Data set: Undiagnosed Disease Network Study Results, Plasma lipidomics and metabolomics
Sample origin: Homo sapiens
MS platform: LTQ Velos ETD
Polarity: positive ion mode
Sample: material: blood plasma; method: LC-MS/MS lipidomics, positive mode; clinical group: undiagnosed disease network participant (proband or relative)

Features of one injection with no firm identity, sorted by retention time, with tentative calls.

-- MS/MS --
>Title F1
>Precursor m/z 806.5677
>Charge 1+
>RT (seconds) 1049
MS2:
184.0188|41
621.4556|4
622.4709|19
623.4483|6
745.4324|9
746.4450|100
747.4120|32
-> Composition C46H81NO8P+; not identified further. A better scan would help confirm this. Some main peaks are unassigned, so the spectrum may be mixed.

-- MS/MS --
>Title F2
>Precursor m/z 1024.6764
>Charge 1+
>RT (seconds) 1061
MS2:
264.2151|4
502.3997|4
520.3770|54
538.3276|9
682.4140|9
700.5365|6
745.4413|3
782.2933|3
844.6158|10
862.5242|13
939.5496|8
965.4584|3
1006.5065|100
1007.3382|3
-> Ion formula probably C52H98NO18+. A better scan would help confirm this. Some main peaks are unassigned, so the spectrum may be mixed.

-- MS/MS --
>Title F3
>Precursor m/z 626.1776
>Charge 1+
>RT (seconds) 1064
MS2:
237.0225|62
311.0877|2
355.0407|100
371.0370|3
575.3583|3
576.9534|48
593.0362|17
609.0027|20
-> Reads as siloxane background ion. A better scan would help confirm this. Estimated probability 0.93.

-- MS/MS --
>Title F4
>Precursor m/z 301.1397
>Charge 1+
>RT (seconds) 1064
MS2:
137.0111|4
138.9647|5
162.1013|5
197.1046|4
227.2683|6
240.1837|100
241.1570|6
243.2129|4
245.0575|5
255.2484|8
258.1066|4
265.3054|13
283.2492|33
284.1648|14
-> Ion formula probably C16H22NaO4+. A better scan would help confirm this.

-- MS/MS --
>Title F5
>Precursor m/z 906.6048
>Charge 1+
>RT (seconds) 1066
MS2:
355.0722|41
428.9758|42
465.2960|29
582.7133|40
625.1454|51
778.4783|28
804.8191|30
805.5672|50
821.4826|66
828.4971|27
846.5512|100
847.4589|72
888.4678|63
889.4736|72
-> Ion formula probably C47H89NO13P+. Some main peaks are unassigned, so the spectrum may be mixed.

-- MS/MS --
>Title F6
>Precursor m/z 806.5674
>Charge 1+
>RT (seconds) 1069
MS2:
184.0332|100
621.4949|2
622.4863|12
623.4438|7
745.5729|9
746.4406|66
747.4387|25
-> Ion formula probably C46H81NO8P+. A better scan would help confirm this.

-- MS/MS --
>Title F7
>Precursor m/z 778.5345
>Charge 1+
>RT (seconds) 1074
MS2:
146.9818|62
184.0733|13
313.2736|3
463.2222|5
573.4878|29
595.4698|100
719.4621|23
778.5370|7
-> Ion formula probably C42H78NNaO8P+. Estimated probability 0.51.
Annotated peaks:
778.5370 precursor
719.4621 C39H69NaO8P+ (C3H9N lost)
573.4878 C37H65O4+
463.2222 C23H37NaO6P+
146.9818 C2H5NaO4P+

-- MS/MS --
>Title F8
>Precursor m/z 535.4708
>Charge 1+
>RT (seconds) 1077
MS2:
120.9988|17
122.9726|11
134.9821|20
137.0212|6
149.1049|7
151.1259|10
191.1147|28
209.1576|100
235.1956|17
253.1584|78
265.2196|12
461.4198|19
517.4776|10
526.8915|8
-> Composition C34H63O4+; not identified further. A better scan would help confirm this. Some main peaks are unassigned, so the spectrum may be mixed.

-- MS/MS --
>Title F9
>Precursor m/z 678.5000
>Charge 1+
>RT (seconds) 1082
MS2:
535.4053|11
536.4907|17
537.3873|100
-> Ion formula probably C44H69ClNO2+. A better scan would help confirm this. Estimated probability 0.70.
Annotated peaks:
537.3873 C36H54ClO+
535.4053 C37H56Cl+

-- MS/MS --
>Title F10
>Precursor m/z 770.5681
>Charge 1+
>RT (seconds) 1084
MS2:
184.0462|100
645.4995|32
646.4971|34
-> Composition C43H81NO8P+; not identified further. A better scan would help confirm this.

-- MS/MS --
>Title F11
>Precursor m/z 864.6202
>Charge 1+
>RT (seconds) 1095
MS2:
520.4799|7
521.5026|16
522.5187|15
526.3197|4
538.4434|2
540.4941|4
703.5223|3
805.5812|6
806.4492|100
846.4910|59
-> Ion formula probably C46H88NO13+. The selected precursor is its M+2 isotope peak.

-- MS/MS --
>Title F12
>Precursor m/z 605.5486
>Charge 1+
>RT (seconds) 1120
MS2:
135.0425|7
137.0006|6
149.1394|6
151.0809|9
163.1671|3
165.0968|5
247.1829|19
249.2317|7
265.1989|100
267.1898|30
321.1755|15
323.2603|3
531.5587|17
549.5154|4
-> Composition C39H73O4+; not identified further. A better scan would help confirm this. Some main peaks are unassigned, so the spectrum may be mixed.

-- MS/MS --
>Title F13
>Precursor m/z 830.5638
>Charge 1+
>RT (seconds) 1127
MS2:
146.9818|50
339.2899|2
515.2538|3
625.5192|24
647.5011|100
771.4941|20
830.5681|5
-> C46H82NNaO8P+; most likely C46H82NO8P as [M+Na]+. No structure assigned. Estimated probability 0.78.
Annotated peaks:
830.5681 precursor
771.4941 C43H73NaO8P+ (C3H9N lost)
625.5192 C41H69O4+
146.9818 C2H5NaO4P+

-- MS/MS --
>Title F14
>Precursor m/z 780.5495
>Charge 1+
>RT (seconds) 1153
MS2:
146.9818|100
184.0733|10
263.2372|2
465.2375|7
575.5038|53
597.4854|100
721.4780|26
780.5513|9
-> C42H80NNaO8P+; most likely C42H80NO8P as [M+Na]+. No structure assigned. Likely class: Glycerophospholipids. Estimated probability 0.83.
Annotated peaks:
780.5513 precursor
721.4780 C39H71NaO8P+ (C3H9N lost)
575.5038 C37H67O4+
465.2375 C23H39NaO6P+
146.9818 C2H5NaO4P+

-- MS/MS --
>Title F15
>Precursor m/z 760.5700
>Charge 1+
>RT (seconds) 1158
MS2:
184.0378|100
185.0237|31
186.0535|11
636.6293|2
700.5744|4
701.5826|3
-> Ion formula probably C45H78NO8+. A better scan would help confirm this.
